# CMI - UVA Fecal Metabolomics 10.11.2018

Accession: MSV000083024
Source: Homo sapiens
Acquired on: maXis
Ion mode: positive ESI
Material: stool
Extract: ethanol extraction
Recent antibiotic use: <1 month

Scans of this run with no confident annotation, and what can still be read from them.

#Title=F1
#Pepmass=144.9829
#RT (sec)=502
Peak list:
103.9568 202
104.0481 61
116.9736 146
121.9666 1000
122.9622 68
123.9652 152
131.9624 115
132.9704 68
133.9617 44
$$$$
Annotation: Likely inorganic or metal-containing ion.

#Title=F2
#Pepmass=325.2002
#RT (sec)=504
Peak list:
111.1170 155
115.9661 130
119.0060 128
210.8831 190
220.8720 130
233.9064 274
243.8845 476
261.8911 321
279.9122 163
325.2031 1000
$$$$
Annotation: Best ion formula, uncertain: C18H29O5+. The call may need more than this one scan. Much of the strong signal is not assigned to this ion.

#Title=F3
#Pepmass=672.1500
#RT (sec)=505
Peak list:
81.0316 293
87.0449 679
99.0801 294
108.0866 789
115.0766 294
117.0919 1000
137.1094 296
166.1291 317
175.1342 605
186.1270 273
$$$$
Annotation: Fragments with one fitting formula: 117.0919 C6H13O2+, 115.0766 C6H11O2+, 87.0449 C4H7O2+. No formula scored well. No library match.

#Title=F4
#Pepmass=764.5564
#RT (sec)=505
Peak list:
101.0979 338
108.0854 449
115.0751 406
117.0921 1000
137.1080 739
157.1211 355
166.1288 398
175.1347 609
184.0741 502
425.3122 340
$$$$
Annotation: Best ion formula, uncertain: C44H79NO7P+. This scan alone may not settle the call.
Peak formulas, by exact mass: 184.0741 = C5H15NO4P+ | 175.1347 = C12H17N+• | 117.0921 = C6H13O2+ | 115.0751 = C6H11O2+

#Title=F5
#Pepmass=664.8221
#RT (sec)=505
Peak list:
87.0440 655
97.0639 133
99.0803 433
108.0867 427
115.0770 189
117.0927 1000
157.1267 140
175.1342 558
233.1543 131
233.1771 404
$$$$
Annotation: Fragments with one fitting formula: 87.0440 C4H7O2+. No formula scored well. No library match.

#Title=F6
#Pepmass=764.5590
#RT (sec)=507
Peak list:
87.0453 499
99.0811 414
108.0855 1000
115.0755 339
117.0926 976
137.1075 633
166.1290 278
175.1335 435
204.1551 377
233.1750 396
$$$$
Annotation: Best ion formula, uncertain: C44H79NO7P+. This scan alone may not settle the call.

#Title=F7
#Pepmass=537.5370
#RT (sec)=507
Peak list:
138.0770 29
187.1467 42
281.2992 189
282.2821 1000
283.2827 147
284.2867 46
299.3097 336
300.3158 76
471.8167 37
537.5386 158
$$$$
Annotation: Best ion formula, uncertain: C34H69N2O2+. This scan alone may not settle the call. Much of the strong signal is not assigned to this ion.

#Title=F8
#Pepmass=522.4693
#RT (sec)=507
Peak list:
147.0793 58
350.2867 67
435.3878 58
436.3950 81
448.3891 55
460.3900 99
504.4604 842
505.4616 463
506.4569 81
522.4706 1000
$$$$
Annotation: Best ion formula, uncertain: C36H60NO+. This scan alone may not settle the call.
Peak formulas, by exact mass: 522.4706 = precursor | 504.4604 = C36H58N+ | 436.3950 = C31H50N+ | 350.2867 = C25H36N+

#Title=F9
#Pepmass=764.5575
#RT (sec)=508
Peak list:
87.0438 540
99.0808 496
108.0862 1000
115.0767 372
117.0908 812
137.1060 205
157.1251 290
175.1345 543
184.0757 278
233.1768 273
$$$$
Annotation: Best ion formula, uncertain: C44H79NO7P+. This scan alone may not settle the call.
Peak formulas, by exact mass: 233.1768 = C12H25O4+ | 184.0757 = C12H10NO+ | 175.1345 = C9H19O3+ | 117.0908 = C6H13O2+ | 115.0767 = C6H11O2+ | 99.0808 = C6H11O+ | 87.0438 = C4H7O2+

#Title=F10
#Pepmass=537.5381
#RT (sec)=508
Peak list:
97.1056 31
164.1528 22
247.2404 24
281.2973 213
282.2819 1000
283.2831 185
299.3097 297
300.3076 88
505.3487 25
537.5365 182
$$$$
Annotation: The ion is C34H69N2O2+. This scan alone may not settle the call.

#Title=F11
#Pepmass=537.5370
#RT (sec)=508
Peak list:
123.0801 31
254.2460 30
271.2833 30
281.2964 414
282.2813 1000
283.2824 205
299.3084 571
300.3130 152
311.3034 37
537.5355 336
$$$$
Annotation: [M+H]+ of C34H68N2O2; a weak lead is N-[2-(hexadecanoylamino)ethyl]hexadecanamide, CCCCCCCCCCCCCCCC(=O)NCCNC(=O)CCCCCCCCCCCCCCC or something close to it. Likely class: Fatty Acyls.
Peak formulas, by exact mass: 537.5355 = precursor | 299.3084 = C18H39N2O+ | 282.2813 = C18H36NO+ | 281.2964 = C18H37N2+
Chance of each structure for C34H68N2O2 [M+H]+: N-[2-(hexadecanoylamino)ethyl]hexadecanamide, CCCCCCCCCCCCCCCC(=O)NCCNC(=O)CCCCCCCCCCCCCCC 0.66 | something else 0.34

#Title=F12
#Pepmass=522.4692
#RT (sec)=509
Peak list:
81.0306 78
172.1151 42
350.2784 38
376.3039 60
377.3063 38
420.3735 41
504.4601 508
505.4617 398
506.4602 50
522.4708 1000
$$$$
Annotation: Best ion formula, uncertain: C36H60NO+.
Peak formulas, by exact mass: 522.4708 = precursor | 505.4617 = C36H59N+• | 504.4601 = C36H58N+

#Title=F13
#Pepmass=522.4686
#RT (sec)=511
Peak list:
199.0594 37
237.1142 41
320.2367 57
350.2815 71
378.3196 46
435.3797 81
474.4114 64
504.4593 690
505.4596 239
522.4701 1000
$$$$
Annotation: Best ion formula, uncertain: C36H60NO+.
Peak formulas, by exact mass: 522.4701 = precursor | 504.4593 = C36H58N+ | 474.4114 = C34H52N+
Chance of each structure for C36H59NO [M+H]+: CCCCCCCCCCN(CCCCCCCCCC)CC(O)c1cc2c(c3ccccc13)CCCC2 0.10 | 2-(dibenzylamino)docosan-3-ol, CCCCCCCCCCCCCCCCCCCC(O)C(C)N(Cc1ccccc1)Cc1ccccc1 0.03 | something else 0.87

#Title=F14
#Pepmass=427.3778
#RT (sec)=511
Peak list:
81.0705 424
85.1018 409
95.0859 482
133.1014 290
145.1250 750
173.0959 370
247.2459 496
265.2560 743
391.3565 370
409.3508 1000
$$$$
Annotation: Mass differences fit 2 H2O to 391.3565. Fragments with one fitting formula: 133.1014 C10H13+, 95.0859 C7H11+, 85.1018 C6H13+, 81.0705 C6H9+. No formula scored well. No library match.

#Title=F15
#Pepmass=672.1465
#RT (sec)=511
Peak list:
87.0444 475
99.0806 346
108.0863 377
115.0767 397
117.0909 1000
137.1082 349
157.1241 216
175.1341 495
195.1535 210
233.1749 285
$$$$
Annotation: Fragments with one fitting formula: 137.1082 C8H13N2+, 115.0767 C6H11O2+, 87.0444 C4H7O2+. No formula scored well. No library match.

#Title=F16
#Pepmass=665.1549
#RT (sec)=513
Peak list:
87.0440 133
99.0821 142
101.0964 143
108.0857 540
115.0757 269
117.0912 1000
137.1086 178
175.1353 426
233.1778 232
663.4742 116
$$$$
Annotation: Fragments with one fitting formula: 137.1086 C8H13N2+, 87.0440 C4H7O2+. No formula scored well. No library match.

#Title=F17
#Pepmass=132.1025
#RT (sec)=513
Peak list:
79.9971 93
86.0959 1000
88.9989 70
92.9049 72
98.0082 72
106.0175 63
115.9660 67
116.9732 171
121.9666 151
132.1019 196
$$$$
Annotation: Ion C6H14NO2+, likely [M+H]+ of C6H13NO2; structure open. Likely class: Carboxylic acids and derivatives. This scan alone may not settle the call.
Peak formulas, by exact mass: 132.1019 = precursor | 86.0959 = C5H12N+
Chance of each structure for C6H13NO2 [M+H]+: Isoleucine, CCC(C)C(N)C(=O)O 0.04 | Leucine, CC(C)CC(N)C(=O)O 0.03 | 2-(propylamino)propanoic acid, CCCNC(C)C(=O)O 0.03 | something else 0.90

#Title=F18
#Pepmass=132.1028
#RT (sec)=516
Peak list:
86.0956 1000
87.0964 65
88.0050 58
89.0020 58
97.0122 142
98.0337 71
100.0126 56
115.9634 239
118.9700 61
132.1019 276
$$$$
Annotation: [M+H]+ of C6H13NO2; a weak lead is Leucine, CC(C)CC(N)C(=O)O or something close to it. Likely class: Carboxylic acids and derivatives.
Peak formulas, by exact mass: 132.1019 = precursor | 86.0956 = C5H12N+
Chance of each structure for C6H13NO2 [M+H]+: Leucine, CC(C)CC(N)C(=O)O 0.51 | Isoleucine, CCC(C)C(N)C(=O)O 0.07 | something else 0.42

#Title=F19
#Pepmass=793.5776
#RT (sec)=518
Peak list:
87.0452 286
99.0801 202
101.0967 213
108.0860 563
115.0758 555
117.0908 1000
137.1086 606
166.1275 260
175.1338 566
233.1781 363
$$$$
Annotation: Fragments with one fitting formula: 137.1086 C8H13N2+, 101.0967 C6H13O+, 87.0452 C4H7O2+. No formula scored well. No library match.

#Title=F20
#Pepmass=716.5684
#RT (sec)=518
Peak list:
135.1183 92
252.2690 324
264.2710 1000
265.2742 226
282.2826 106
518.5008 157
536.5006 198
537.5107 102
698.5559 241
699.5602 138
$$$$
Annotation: Ion C40H78NO9+, likely [M+H]+ of C40H77NO9; structure open. Likely class: Sphingolipids. This scan alone may not settle the call.
Peak formulas, by exact mass: 698.5559 = C40H76NO8+ | 264.2710 = C18H34N+ | 252.2690 = C17H34N+

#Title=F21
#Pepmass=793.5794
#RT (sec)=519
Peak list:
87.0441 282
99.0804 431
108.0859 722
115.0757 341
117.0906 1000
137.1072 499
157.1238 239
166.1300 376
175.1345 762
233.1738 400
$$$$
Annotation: Fragments with one fitting formula: 137.1072 C8H13N2+, 87.0441 C4H7O2+. No formula scored well. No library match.

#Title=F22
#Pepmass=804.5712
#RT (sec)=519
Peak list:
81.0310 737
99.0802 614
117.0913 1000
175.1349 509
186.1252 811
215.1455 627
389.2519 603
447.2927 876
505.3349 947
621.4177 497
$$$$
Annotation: No formula scored well. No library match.

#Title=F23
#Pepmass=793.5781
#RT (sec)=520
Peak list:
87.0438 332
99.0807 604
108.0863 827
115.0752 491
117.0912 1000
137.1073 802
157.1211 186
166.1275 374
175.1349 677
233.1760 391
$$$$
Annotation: Fragments with one fitting formula: 137.1073 C8H13N2+, 87.0438 C4H7O2+. No formula scored well. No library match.

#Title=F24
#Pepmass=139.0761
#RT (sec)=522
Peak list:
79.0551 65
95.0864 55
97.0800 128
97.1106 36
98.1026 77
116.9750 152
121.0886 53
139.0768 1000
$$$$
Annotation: Best ion formula, uncertain: C8H11O2+.

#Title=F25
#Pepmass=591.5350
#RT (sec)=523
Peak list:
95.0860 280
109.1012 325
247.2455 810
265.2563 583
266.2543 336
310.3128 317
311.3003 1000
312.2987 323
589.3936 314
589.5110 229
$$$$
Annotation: Best ion formula, uncertain: C38H71O4+. Much of the strong signal is not assigned to this ion.

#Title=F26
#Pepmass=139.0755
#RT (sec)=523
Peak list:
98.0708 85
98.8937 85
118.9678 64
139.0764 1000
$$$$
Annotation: Ion C8H11O2+, likely [M+H]+ of C8H10O2; structure open.

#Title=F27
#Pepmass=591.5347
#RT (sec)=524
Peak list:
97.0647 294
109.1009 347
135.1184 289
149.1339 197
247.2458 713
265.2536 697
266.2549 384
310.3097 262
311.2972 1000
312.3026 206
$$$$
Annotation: Best ion formula, uncertain: C38H71O4+.

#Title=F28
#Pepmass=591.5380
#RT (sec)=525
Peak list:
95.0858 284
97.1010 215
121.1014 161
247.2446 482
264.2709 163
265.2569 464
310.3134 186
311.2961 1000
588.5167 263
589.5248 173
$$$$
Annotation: The ion is C38H71O4+.

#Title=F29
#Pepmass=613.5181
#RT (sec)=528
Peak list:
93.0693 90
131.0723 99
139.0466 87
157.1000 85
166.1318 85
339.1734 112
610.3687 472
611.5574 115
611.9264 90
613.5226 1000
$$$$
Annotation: No formula scored well. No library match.

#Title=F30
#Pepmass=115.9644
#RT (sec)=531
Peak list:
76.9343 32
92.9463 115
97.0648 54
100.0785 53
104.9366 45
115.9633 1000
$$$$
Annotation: Likely inorganic or metal-containing ion. This scan alone may not settle the call.
